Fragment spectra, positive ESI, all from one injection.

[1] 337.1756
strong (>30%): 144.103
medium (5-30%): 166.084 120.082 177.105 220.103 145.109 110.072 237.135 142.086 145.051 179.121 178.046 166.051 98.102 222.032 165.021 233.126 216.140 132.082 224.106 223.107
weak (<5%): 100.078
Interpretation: By mass alone: 144.103 C7H14NO2+, 132.082 C9H10N+. RT 180 s.

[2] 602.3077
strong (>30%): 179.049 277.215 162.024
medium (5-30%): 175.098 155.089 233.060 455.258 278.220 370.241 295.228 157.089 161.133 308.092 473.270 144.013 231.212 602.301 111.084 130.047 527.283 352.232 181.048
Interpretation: Likely formula C28H47N3O9S ([M+H]+, ion C28H48N3O9S+). Likely class: Carboxylic acids and derivatives. (p = 0.81). RT 274 s.
Assigned peaks: 144.013: C5H6NO2S+; 155.089: C9H15S+; 157.089: C11H11N+•; 161.133: C12H17+; 175.098: C8H15O4+; 231.212: C17H27+; 277.215: C13H29N2O4+; 295.228: C18H31O3+; 473.270: C23H41N2O6S+; 527.283: C26H43N2O7S+ (loss of C2H5NO2)

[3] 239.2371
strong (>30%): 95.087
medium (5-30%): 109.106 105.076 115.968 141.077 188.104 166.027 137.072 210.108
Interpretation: Ion formula probably C16H31O+. (p = 0.82). RT 461 s.
Assigned peaks: 95.087: C7H11+

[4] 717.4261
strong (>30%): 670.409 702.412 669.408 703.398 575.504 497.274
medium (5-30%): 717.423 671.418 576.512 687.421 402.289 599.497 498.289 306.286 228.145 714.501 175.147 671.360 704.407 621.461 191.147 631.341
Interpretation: Precursor loses CH2O to 687.421. RT 547 s.

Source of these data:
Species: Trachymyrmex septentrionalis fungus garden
Instrument: maXis
Method: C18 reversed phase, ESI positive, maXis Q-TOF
Material: fungus garden
Extract: dichloromethane:methanol 2:1
Title: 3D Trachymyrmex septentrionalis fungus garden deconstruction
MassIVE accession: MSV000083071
